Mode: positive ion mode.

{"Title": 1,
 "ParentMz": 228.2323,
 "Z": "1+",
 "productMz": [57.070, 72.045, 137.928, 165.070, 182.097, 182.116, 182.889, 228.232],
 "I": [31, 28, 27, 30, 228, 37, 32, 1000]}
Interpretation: Composition C14H30NO+; not identified further. A better scan would help confirm this. Elutes at 4.8 min.

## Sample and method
Organisms in the study include: Botrytis cinerea, Bacillus subtilis
Instrument: Q Exactive HF
Preparation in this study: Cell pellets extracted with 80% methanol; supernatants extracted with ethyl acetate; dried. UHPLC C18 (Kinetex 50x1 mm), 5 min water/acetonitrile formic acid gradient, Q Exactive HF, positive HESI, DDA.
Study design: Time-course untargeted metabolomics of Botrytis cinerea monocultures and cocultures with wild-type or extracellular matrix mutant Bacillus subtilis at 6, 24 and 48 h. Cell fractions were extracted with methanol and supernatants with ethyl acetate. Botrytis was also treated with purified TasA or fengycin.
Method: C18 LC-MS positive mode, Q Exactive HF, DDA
Title: Botrytis-Bacillus - Interaction
MassIVE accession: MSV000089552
